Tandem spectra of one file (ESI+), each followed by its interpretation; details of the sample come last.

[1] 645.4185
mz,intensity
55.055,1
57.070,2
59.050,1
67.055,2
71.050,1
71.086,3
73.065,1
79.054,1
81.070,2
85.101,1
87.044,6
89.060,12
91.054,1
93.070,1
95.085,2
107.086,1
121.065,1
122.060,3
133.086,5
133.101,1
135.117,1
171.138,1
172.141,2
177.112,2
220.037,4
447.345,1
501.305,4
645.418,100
Ion formula probably C32H62NaO11+. This ion alone may not settle the call. Retention 7.5 min.
Peak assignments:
- 55.055 = C4H7+
- 57.070 = C4H9+
- 59.050 = C3H7O+
- 67.055 = C5H7+
- 71.050 = C4H7O+
- 71.086 = C5H11+
- 73.065 = C4H9O+
- 79.054 = C6H7+
- 81.070 = C6H9+
- 85.101 = C6H13+
- 87.044 = C4H7O2+
- 89.060 = C4H9O2+
- 91.054 = C7H7+
- 93.070 = C7H9+
- 95.085 = C7H11+
- 107.086 = C8H11+
- 121.065 = C8H9O+
- 135.117 = C10H15+
- 171.138 = C10H19O2+
- 177.112 = C8H17O4+
- 220.037 = C11H8O5+•
- 447.345 = C26H48NaO4+
- 501.305 = C24H46NaO9+
- 645.418 = C32H62NaO11+ (precursor)

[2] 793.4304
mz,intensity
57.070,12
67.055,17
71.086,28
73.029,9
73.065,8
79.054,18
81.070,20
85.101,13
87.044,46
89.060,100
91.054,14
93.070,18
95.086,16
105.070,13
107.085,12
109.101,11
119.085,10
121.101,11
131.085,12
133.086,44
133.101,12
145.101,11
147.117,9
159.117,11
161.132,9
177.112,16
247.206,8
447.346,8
Low-mass fragments fit 161.132 C12H17+, 159.117 C12H15+, 147.117 C11H15+, 145.101 C11H13+, 131.085 C10H11+, 121.101 C9H13+, 119.085 C9H11+, 109.101 C8H13+, 107.085 C8H11+, 105.070 C8H9+, 95.086 C7H11+, 93.070 C7H9+, 91.054 C7H7+, 89.060 C4H9O2+, 87.044 C4H7O2+, 85.101 C6H13+, 81.070 C6H9+, 79.054 C6H7+, 73.065 C4H9O+, 73.029 C3H5O2+, 71.086 C5H11+, 67.055 C5H7+, 57.070 C4H9+. Possible markers: 89.060 (polyethylene glycol unit). No formula scored well. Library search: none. Retention 7.5 min.

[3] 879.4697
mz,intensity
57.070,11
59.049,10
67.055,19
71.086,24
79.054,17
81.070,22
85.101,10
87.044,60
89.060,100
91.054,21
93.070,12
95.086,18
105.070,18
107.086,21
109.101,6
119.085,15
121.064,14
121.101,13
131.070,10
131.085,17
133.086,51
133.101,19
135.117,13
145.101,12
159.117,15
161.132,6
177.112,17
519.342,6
Ion formula probably C44H72NaO16+. This ion alone may not settle the call. Retention 7.5 min.
Peak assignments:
- 57.070 = C4H9+
- 59.049 = C3H7O+
- 67.055 = C5H7+
- 71.086 = C5H11+
- 79.054 = C6H7+
- 81.070 = C6H9+
- 85.101 = C6H13+
- 87.044 = C4H7O2+
- 89.060 = C4H9O2+
- 91.054 = C7H7+
- 93.070 = C7H9+
- 95.086 = C7H11+
- 105.070 = C8H9+
- 107.086 = C8H11+
- 109.101 = C8H13+
- 119.085 = C9H11+
- 121.064 = C8H9O+
- 121.101 = C9H13+
- 131.070 = C6H11O3+
- 131.085 = C10H11+
- 135.117 = C10H15+
- 145.101 = C11H13+
- 159.117 = C12H15+
- 161.132 = C12H17+
- 177.112 = C8H17O4+
- 519.342 = C32H48NaO4+

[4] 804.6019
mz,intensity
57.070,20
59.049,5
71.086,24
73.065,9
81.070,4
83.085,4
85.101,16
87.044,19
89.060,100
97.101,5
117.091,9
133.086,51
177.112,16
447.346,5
Tentatively CCCCCCCCCCCCCCOCCOCCOCCOCCOCCOCCOCCOCCOCCOCCOCCOCCOCCO or a related isomer (C40H82O14, [M+NH4]+). Class: Organooxygen compounds. Retention 7.5 min.
Ranked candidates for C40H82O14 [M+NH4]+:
- CCCCCCCCCCCCCCOCCOCCOCCOCCOCCOCCOCCOCCOCCOCCOCCOCCOCCO (0.51)
- none of these (0.49)
Peak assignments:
- 57.070 = C4H9+
- 59.049 = C3H7O+
- 71.086 = C5H11+
- 73.065 = C4H9O+
- 81.070 = C6H9+
- 83.085 = C6H11+
- 85.101 = C6H13+
- 87.044 = C4H7O2+
- 89.060 = C4H9O2+
- 97.101 = C7H13+
- 117.091 = C6H13O2+
- 177.112 = C8H17O4+

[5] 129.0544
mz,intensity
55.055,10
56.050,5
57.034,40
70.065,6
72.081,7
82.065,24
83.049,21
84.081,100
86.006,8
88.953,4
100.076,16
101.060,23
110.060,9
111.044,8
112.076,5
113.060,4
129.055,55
Losses from the precursor: CO to 101.060, CH2O2 to 83.049. Low-mass fragments fit 111.044 C6H7O2+, 101.060 C5H9O2+, 83.049 C5H7O+, 57.034 C3H5O+, 55.055 C4H7+. No formula scored well. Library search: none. Retention 7.5 min.

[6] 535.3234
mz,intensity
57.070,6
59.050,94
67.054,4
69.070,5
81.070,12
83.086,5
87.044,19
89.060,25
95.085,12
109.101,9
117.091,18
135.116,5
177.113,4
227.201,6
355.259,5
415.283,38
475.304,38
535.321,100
Likely formula C28H48O8 ([M+Na]+, ion C28H48NaO8+). Retention 7.5 min.
Peak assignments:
- 57.070 = C4H9+
- 59.050 = C3H7O+
- 67.054 = C5H7+
- 69.070 = C5H9+
- 81.070 = C6H9+
- 83.086 = C6H11+
- 87.044 = C4H7O2+
- 95.085 = C7H11+
- 109.101 = C8H13+
- 117.091 = C6H13O2+
- 135.116 = C10H15+
- 227.201 = C14H27O2+
- 355.259 = C22H36NaO2+
- 475.304 = C26H44NaO6+ (C2H4O2 lost)
- 535.321 = C28H48NaO8+ (precursor)

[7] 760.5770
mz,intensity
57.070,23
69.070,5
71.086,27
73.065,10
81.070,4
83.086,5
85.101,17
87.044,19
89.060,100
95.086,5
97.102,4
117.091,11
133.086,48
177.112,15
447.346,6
Tentatively CCCCCCCCCCCCCCOCCOCCOCCOCCOCCOCCOCCOCCOCCOCCOCCOCCO or a related isomer (C38H78O13, [M+NH4]+). Retention 7.5 min.
Ranked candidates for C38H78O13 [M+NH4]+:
- CCCCCCCCCCCCCCOCCOCCOCCOCCOCCOCCOCCOCCOCCOCCOCCOCCO (0.52)
- none of these (0.48)
Peak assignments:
- 57.070 = C4H9+
- 69.070 = C5H9+
- 71.086 = C5H11+
- 73.065 = C4H9O+
- 81.070 = C6H9+
- 83.086 = C6H11+
- 85.101 = C6H13+
- 87.044 = C4H7O2+
- 89.060 = C4H9O2+
- 95.086 = C7H11+
- 97.102 = C7H13+
- 117.091 = C6H13O2+
- 177.112 = C8H17O4+

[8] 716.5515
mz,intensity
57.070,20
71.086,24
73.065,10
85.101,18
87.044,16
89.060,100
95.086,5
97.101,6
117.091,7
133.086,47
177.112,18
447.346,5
Tentatively CCCCCCCCCCCCCCOCCOCCOCCOCCOCCOCCOCCOCCOCCOCCOCCO or a related isomer (C36H74O12, [M+NH4]+). Retention 7.5 min.
Ranked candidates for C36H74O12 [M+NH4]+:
- CCCCCCCCCCCCCCOCCOCCOCCOCCOCCOCCOCCOCCOCCOCCOCCO (0.56)
- none of these (0.44)
Peak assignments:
- 57.070 = C4H9+
- 71.086 = C5H11+
- 73.065 = C4H9O+
- 85.101 = C6H13+
- 87.044 = C4H7O2+
- 89.060 = C4H9O2+
- 95.086 = C7H11+
- 97.101 = C7H13+
- 117.091 = C6H13O2+
- 177.112 = C8H17O4+

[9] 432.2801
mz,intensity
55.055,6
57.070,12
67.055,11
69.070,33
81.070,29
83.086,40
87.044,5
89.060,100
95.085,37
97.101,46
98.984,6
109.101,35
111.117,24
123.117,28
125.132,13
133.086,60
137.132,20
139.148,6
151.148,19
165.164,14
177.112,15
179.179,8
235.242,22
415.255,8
Likely Nonaethylene glycol, OCCOCCOCCOCCOCCOCCOCCOCCOCCO (C18H38O10, [M+NH4]+). A better scan would help confirm this. Retention 7.5 min.
Ranked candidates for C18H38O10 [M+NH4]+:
- Nonaethylene glycol, OCCOCCOCCOCCOCCOCCOCCOCCOCCO (0.70)
- none of these (0.30)
Peak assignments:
- 55.055 = C4H7+
- 57.070 = C4H9+
- 67.055 = C5H7+
- 69.070 = C5H9+
- 81.070 = C6H9+
- 83.086 = C6H11+
- 87.044 = C4H7O2+
- 89.060 = C4H9O2+ from *CCOCCO
- 95.085 = C7H11+
- 97.101 = C7H13+
- 109.101 = C8H13+
- 111.117 = C8H15+
- 123.117 = C9H15+
- 125.132 = C9H17+
- 137.132 = C10H17+
- 139.148 = C10H19+
- 151.148 = C11H19+
- 165.164 = C12H21+
- 177.112 = C8H17O4+ from *CCOCCOCCOCCO
- 179.179 = C13H23+
- 235.242 = C17H31+
- 415.255 = C18H39O10+ (NH3 lost)

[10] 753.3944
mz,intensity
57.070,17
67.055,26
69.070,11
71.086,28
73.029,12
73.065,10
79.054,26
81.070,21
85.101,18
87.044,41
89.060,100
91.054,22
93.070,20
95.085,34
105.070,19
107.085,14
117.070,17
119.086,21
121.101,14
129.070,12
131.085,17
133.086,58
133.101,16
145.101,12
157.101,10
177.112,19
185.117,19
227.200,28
Low-mass fragments fit 157.101 C12H13+, 145.101 C11H13+, 131.085 C10H11+, 129.070 C10H9+, 121.101 C9H13+, 119.086 C9H11+, 117.070 C9H9+, 107.085 C8H11+, 105.070 C8H9+, 95.085 C7H11+, 93.070 C7H9+, 91.054 C7H7+, 89.060 C4H9O2+, 87.044 C4H7O2+, 85.101 C6H13+, 81.070 C6H9+, 79.054 C6H7+, 73.065 C4H9O+, 73.029 C3H5O2+, 71.086 C5H11+, 69.070 C5H9+, 67.055 C5H7+, 57.070 C4H9+. Possible markers: 91.054 (benzyl or tropylium), 89.060 (polyethylene glycol unit). Formula candidates: C41H57N2O11+, score 0.19. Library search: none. Retention 7.5 min.

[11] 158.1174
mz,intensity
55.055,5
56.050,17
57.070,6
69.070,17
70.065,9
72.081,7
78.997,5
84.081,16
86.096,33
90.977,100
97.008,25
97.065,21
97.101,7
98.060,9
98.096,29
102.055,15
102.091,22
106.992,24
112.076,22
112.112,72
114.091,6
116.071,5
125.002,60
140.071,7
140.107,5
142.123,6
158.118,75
Likely formula C8H15NO2 ([M+H]+, ion C8H16NO2+). Retention 7.5 min.
Peak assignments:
- 55.055 = C4H7+
- 56.050 = C3H6N+
- 57.070 = C4H9+
- 69.070 = C5H9+ (C3H7NO2 lost)
- 70.065 = C4H8N+ (C4H8O2 lost)
- 72.081 = C4H10N+ (C4H6O2 lost)
- 84.081 = C5H10N+ (C3H6O2 lost)
- 86.096 = C5H12N+ (C3H4O2 lost)
- 97.065 = C6H9O+ (C2H7NO lost)
- 97.101 = C7H13+ (CH3NO2 lost)
- 98.060 = C5H8NO+ (C3H8O lost)
- 98.096 = C6H12N+ (C2H4O2 lost)
- 102.055 = C4H8NO2+ (C4H8 lost)
- 102.091 = C5H12NO+ (C3H4O lost)
- 112.076 = C6H10NO+ (C2H6O lost)
- 112.112 = C7H14N+ (CH2O2 lost)
- 114.091 = C6H12NO+ (C2H4O lost)
- 116.071 = C5H10NO2+ (C3H6 lost)
- 140.107 = C8H14NO+ (H2O lost)
- 158.118 = C8H16NO2+ (precursor)

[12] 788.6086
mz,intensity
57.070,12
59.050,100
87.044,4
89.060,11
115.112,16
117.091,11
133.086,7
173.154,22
Likely formula C40H82O13 ([M+NH4]+, ion C40H86NO13+). Class: Organooxygen compounds. Retention 7.5 min.
Ranked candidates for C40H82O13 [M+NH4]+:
- CCCCOCC(C)OCC(C)OCC(C)OCC(C)OCC(C)OCC(C)OCC(C)OCC(C)OCC(C)OCC(C)OCC(C)OCC(C)O (0.40)
- CCCCOC(C)COC(C)COC(C)COC(C)COC(C)COC(C)COC(C)COC(C)COC(C)COC(C)COC(C)COC(C)CO (0.26)
- none of these (0.34)
Peak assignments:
- 57.070 = C4H9+
- 59.050 = C3H7O+
- 87.044 = C4H7O2+
- 89.060 = C4H9O2+
- 115.112 = C7H15O+
- 117.091 = C6H13O2+
- 173.154 = C10H21O2+

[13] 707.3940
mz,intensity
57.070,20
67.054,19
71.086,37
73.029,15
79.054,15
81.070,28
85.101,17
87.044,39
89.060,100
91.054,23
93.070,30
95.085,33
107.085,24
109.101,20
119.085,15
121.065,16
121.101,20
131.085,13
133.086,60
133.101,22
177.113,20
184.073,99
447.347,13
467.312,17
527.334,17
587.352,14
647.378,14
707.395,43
Low-mass fragments fit 131.085 C10H11+, 121.101 C9H13+, 121.065 C8H9O+, 119.085 C9H11+, 109.101 C8H13+, 107.085 C8H11+, 95.085 C7H11+, 93.070 C7H9+, 91.054 C7H7+, 89.060 C4H9O2+, 87.044 C4H7O2+, 85.101 C6H13+, 81.070 C6H9+, 79.054 C6H7+, 73.029 C3H5O2+, 71.086 C5H11+, 67.054 C5H7+, 57.070 C4H9+. Possible markers: 91.054 (benzyl or tropylium), 89.060 (polyethylene glycol unit). No formula scored well. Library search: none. Retention 7.5 min.

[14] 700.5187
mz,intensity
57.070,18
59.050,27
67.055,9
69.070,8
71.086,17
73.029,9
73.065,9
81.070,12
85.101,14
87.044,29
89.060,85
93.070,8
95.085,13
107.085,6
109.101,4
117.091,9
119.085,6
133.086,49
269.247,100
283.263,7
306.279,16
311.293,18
Likely formula C35H70O12 ([M+NH4]+, ion C35H74NO12+). Retention 7.5 min.
Ranked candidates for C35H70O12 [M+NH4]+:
- CCCCCCCCCCCCCCC(=O)OCCOCCOCCOCCOCCOCCOCCOCCOCCOCCO (in silico) (0.16)
- CC(C)CCCCCCCCCCCC(=O)OCCOCCOCCOCCOCCOCCOCCOCCOCCOCCO (in silico) (0.03)
- none of these (0.81)
Peak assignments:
- 57.070 = C4H9+
- 59.050 = C3H7O+
- 67.055 = C5H7+
- 69.070 = C5H9+
- 71.086 = C5H11+
- 73.029 = C3H5O2+
- 73.065 = C4H9O+
- 81.070 = C6H9+
- 85.101 = C6H13+
- 87.044 = C4H7O2+
- 89.060 = C4H9O2+
- 93.070 = C7H9+
- 95.085 = C7H11+
- 107.085 = C8H11+
- 109.101 = C8H13+
- 117.091 = C6H13O2+
- 119.085 = C9H11+
- 269.247 = C17H33O2+
- 283.263 = C18H35O2+
- 306.279 = C20H36NO+
- 311.293 = C20H39O2+

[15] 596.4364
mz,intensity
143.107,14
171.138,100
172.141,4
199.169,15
[M+NH4]+ of C30H58O10; best candidate, uncertain: CCCCCCCC(=O)OCCOCCOCCOCCOCCOCCOCCOC(=O)CCCCCCC. Retention 7.5 min.
Ranked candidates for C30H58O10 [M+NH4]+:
- CCCCCCCC(=O)OCCOCCOCCOCCOCCOCCOCCOC(=O)CCCCCCC (0.53)
- CCCCCCCCCC(=O)OCCOCCOCCOCCOCCOCCOCCOC(=O)CCCCC (0.22)
- CCCCCCCC(=O)OCCOCCOCCOCCOCCOCCOCCOC(=O)C(CC)CCCC (0.04)
- none of these (0.21)
Peak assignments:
- 143.107 = C8H15O2+
- 171.138 = C10H19O2+
- 199.169 = C12H23O2+

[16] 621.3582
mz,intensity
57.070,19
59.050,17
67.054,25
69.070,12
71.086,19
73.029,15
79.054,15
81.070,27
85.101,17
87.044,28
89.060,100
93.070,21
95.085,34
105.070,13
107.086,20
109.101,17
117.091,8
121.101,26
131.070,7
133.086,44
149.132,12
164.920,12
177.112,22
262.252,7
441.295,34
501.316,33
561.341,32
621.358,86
Losses from the precursor: C6H12O6 to 441.295. Low-mass fragments fit 149.132 C11H17+, 131.070 C6H11O3+, 121.101 C9H13+, 117.091 C6H13O2+, 109.101 C8H13+, 107.086 C8H11+, 105.070 C8H9+, 95.085 C7H11+, 93.070 C7H9+, 89.060 C4H9O2+, 87.044 C4H7O2+, 85.101 C6H13+, 81.070 C6H9+, 79.054 C6H7+, 73.029 C3H5O2+, 71.086 C5H11+, 69.070 C5H9+, 67.054 C5H7+, 59.050 C3H7O+, 57.070 C4H9+. Possible markers: 89.060 (polyethylene glycol unit). Formula candidates: C29H53N2O12+, score 0.29. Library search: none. Retention 7.6 min.

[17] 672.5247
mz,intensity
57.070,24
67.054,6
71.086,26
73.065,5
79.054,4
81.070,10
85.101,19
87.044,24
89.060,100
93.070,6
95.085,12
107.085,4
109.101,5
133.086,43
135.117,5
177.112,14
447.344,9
Tentatively CCCCCCCCCCCCCCOCCOCCOCCOCCOCCOCCOCCOCCOCCOCCO or a related isomer (C34H70O11, [M+NH4]+). Class: Organooxygen compounds. Retention 7.6 min.
Ranked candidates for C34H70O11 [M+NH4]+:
- CCCCCCCCCCCCCCOCCOCCOCCOCCOCCOCCOCCOCCOCCOCCO (0.57)
- none of these (0.43)
Peak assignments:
- 57.070 = C4H9+
- 67.054 = C5H7+
- 71.086 = C5H11+
- 73.065 = C4H9O+
- 79.054 = C6H7+
- 81.070 = C6H9+
- 85.101 = C6H13+
- 87.044 = C4H7O2+
- 89.060 = C4H9O2+
- 93.070 = C7H9+
- 95.085 = C7H11+
- 107.085 = C8H11+
- 109.101 = C8H13+
- 135.117 = C10H15+
- 177.112 = C8H17O4+

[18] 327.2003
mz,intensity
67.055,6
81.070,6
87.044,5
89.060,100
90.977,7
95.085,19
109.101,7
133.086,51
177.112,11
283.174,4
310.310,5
Likely heptaethylene glycol, OCCOCCOCCOCCOCCOCCOCCO or a close isomer (C14H30O8, [M+H]+). Retention 7.6 min.
Ranked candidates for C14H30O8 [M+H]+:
- heptaethylene glycol, OCCOCCOCCOCCOCCOCCOCCO (0.42)
- none of these (0.58)
Peak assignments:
- 67.055 = C5H7+
- 81.070 = C6H9+
- 87.044 = C4H7O2+
- 89.060 = C4H9O2+
- 95.085 = C7H11+
- 109.101 = C8H13+
- 177.112 = C8H17O4+

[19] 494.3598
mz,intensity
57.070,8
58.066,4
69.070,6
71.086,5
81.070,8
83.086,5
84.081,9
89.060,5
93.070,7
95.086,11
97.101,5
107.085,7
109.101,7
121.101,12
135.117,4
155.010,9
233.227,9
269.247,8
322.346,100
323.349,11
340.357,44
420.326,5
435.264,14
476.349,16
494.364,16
Tentatively CCCCCCCCC=CCCCCCCCCOCC(O)COP(=O)(O)OCCN(C)C or a related isomer (C25H52NO6P, [M+H]+). Retention 7.6 min.
Peak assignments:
- 57.070 = C4H9+
- 58.066 = C3H8N+
- 69.070 = C5H9+
- 71.086 = C5H11+
- 81.070 = C6H9+
- 83.086 = C6H11+
- 84.081 = C5H10N+
- 93.070 = C7H9+
- 95.086 = C7H11+
- 97.101 = C7H13+
- 107.085 = C8H11+
- 109.101 = C8H13+
- 121.101 = C9H13+
- 135.117 = C10H15+
- 155.010 = C3H8O5P+
- 233.227 = C17H29+
- 269.247 = C17H33O2+
- 322.346 = C22H44N+
- 340.357 = C22H46NO+
- 476.349 = C25H51NO5P+ (H2O lost)
- 494.364 = C25H53NO6P+ (precursor)

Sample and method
Sample origin: Homo sapiens
MS platform: Q Exactive
Study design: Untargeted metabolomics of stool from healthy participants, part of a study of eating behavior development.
Clinical group: healthy
Material: stool
Method: C18 RP-UHPLC, Q Exactive, positive mode
Extract: ethanol-water (9:1)
Study: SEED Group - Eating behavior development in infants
Keywords: Metabolomics
